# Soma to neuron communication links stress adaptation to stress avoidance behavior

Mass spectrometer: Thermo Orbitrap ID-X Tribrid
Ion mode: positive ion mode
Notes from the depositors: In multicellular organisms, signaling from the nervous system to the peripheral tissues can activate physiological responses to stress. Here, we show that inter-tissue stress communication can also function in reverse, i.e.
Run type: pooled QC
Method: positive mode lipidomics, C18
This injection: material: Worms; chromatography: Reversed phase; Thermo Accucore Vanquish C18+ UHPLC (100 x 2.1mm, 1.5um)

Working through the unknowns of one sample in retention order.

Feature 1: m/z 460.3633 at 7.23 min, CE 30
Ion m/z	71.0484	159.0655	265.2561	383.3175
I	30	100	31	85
assignment	C4H7O+	C7H11O4+	-	-
-> Best ion formula, uncertain: C25H50NO6+. The spectrum may be mixed.

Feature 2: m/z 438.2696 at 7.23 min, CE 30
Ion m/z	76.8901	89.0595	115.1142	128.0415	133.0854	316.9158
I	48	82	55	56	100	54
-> Best ion formula, uncertain: C20H40NO9+. This ion alone may not settle the call. Much of the strong signal is not assigned to this ion. The spectrum may be mixed.

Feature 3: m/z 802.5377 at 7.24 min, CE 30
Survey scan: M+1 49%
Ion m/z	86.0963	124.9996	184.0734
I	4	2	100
assignment	-	-	C5H15NO4P+
-> Ion C46H77NO8P+, likely [M+H]+ of C46H76NO8P; structure open. Likely class: Glycerophospholipids.

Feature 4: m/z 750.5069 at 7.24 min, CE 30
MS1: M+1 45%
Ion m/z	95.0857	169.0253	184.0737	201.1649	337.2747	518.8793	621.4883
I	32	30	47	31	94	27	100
assignment	C7H11+	C4H10O5P+	C5H15NO4P+	-	-	-	C41H65O4+
-> Best ion formula, uncertain: C42H73NO8P+.
Structure candidates for C42H69O8P [M+NH4]+, most likely first: 29% CCC=CCC=CCC=CCC=CCC=CCCCC(=O)OC(COC(=O)CCCCCCCC=CCC=CCCCCC)COP(=O)(O)OC; 71% not listed

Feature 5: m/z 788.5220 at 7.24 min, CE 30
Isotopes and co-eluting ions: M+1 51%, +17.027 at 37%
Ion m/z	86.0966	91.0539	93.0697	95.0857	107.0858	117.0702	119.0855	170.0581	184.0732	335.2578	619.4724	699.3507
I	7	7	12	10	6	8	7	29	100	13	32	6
assignment	C5H12N+	C7H7+	C7H9+	C7H11+	C8H11+	C9H9+	C9H11+	C4H13NO4P+	C5H15NO4P+	C21H35O3+	C41H63O4+	-
-> Best ion formula, uncertain: C45H75NO8P+. Likely class: Glycerophospholipids.

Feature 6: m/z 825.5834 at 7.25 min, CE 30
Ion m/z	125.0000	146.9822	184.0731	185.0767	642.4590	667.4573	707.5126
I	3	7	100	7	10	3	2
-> Probably PC 38:5;O, C46H82NO9P, as [M+H]+. The selected precursor is its M+1 isotope peak. The spectrum may be mixed.

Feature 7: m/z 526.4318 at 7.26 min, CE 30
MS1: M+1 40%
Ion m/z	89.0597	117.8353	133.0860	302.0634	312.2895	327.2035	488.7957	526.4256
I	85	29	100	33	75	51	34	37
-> The ion is C27H60NO8+. This scan alone may not settle the call.

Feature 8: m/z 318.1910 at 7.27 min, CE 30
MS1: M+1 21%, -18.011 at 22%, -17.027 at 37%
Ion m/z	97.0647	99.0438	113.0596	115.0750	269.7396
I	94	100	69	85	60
assignment	C6H9O+	C5H7O2+	C6H9O2+	C6H11O2+	-
-> Best ion formula, uncertain: C15H28NO6+.

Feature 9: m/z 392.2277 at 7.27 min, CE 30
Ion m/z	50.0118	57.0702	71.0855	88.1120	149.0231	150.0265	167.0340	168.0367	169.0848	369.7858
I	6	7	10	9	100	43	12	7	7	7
assignment	-	C4H9+	C5H11+	-	C8H5O3+	-	C8H7O4+	-	C9H13O3+	-
-> Best ion formula, uncertain: C18H34NO8+. This spectrum alone may not be enough to confirm it. The spectrum may be mixed.

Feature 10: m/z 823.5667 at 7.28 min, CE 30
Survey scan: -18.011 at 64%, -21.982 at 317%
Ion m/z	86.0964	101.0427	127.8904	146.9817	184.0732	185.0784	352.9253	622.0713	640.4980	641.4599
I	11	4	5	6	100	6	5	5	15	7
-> A weak lead: PC 38:6;O, C46H80NO9P, [M+H]+. The selected precursor is its M+1 isotope peak.

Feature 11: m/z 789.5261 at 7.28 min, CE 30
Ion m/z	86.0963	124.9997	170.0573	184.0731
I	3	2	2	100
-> Best ion formula, uncertain: C45H75NO8P+. The selected precursor is its M+1 isotope peak.

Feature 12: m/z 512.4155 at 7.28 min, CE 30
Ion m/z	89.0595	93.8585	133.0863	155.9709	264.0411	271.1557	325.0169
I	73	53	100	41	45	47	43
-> Best ion formula, uncertain: C26H58NO8+.

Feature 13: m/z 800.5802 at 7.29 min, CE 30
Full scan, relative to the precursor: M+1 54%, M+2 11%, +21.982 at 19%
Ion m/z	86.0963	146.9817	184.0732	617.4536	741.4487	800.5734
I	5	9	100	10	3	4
assignment	C5H12N+	-	C5H15NO4P+	C34H66O7P+	-	precursor
-> Ion C44H83NO9P+, likely [M+H]+ of C44H82NO9P; structure open.

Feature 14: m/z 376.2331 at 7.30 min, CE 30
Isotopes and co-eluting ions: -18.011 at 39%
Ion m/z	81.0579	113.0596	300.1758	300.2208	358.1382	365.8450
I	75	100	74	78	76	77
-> Best ion formula, uncertain: C18H34NO7+. This scan alone may not settle the call. Much of the strong signal is not assigned to this ion.

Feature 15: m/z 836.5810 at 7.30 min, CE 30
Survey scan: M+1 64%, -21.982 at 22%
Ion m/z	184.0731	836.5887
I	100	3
assignment	C5H15NO4P+	-
-> Best ion formula, uncertain: C47H83NO9P+.

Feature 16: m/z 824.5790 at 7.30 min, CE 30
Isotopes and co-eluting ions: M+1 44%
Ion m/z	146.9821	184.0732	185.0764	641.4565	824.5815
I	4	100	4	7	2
assignment	-	C5H15NO4P+	-	-	precursor
-> Probably PC 38:5;O, C46H82NO9P, as [M+H]+.

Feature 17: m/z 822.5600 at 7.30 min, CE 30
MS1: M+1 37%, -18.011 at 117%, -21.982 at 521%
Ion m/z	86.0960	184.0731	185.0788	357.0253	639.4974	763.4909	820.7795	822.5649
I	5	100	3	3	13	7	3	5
assignment	C5H12N+	-	-	-	C41H67O5+	-	-	precursor
-> Best ion formula, uncertain: C44H82NNaO9P+. This ion alone may not settle the call.

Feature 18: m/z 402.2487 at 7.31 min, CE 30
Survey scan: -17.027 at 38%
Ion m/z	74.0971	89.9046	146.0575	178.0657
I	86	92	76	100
assignment	C4H12N+	-	-	C13H8N+
-> Best ion formula, uncertain: C20H36NO7+. This ion alone may not settle the call.

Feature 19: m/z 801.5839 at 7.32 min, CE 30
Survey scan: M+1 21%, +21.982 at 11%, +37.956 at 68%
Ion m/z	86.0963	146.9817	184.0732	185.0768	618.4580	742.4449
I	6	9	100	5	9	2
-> Probably PC 36:3;O, C44H82NO9P, as [M+H]+. The selected precursor is its M+1 isotope peak.

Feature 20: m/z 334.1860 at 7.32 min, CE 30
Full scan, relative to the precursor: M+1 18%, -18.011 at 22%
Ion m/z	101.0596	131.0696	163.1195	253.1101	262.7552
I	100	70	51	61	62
assignment	C5H9O2+	C6H11O3+	-	-	-
-> The ion is C15H28NO7+. This scan alone may not settle the call.

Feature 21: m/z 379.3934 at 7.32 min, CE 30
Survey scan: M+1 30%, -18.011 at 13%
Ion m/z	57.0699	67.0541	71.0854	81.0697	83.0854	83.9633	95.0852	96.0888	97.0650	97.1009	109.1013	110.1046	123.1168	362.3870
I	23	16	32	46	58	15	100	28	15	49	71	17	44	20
assignment	C4H9+	C5H7+	C5H11+	C6H9+	C6H11+	-	C7H11+	-	C6H9O+	C7H13+	C8H13+	-	C9H15+	-
-> Best ion formula, uncertain: C26H51O+.

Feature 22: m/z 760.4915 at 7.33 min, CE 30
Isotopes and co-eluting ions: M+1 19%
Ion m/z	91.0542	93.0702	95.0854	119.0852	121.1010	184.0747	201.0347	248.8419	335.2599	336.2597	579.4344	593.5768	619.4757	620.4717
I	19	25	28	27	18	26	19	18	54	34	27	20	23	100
assignment	C7H7+	C7H9+	C7H11+	C9H11+	C9H13+	C12H10NO+	-	-	C24H33N+•	-	-	-	-	-
-> Best ion formula, uncertain: C43H71NO8P+. This scan alone may not settle the call.

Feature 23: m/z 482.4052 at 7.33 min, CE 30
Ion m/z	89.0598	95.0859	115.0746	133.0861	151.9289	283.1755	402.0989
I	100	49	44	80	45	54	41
assignment	-	C7H11+	C6H11O2+	-	-	C12H27O7+	-
-> Ion C25H56NO7+, likely [M+NH4]+ of C25H52O7; structure open. Likely class: Organooxygen compounds. This scan alone may not settle the call.
Structure candidates for C25H52O7 [M+NH4]+, most likely first: 30% CCCCCCCCCCCCCOCCOCCOCCOCCOCCOCCO; 4% CCCCCCCCCCCC(C)OCCOCCOCCOCCOCCOCCO (in silico); 3% CC(C)CCCCCCCCCCOCCOCCOCCOCCOCCOCCO; 63% not listed

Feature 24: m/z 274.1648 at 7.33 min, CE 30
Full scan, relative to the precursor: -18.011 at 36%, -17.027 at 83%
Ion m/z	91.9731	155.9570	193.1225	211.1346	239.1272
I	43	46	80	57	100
assignment	-	-	C12H17O2+ (CH7NO3 lost)	-	C13H19O4+ (H2O + NH3 lost)
-> Best ion formula, uncertain: C13H24NO5+.

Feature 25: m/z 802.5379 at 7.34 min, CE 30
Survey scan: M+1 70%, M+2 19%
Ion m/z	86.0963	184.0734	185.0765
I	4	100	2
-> Best ion formula, uncertain: C44H78NNaO8P+.

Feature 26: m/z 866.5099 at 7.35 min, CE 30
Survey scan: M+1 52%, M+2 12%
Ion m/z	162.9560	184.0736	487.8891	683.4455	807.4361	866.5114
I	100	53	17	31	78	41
assignment	C2H5KO4P+	-	-	C46H62KNO+•	C45H69KO8P+ (C3H9N lost)	precursor
-> Probably PC 40:9, C48H78NO8P, as [M+K]+. This ion alone may not settle the call.

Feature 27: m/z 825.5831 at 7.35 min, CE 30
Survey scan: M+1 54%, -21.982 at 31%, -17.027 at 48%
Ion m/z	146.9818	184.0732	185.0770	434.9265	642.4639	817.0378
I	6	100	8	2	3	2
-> Probably PC 38:5;O, C46H82NO9P, as [M+H]+. The selected precursor is its M+1 isotope peak.

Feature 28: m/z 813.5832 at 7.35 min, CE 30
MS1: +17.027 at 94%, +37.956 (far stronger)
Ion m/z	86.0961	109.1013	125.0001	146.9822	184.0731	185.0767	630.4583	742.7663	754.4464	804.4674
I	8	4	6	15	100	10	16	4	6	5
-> Best ion formula, uncertain: C45H83NO9P+.

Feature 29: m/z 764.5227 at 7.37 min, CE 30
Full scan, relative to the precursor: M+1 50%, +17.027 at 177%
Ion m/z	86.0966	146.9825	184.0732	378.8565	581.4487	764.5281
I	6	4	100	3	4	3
assignment	C5H12N+	-	C5H15NO4P+	-	-	precursor
-> Ion C43H75NO8P+, likely [M+H]+ of C43H74NO8P; structure open.
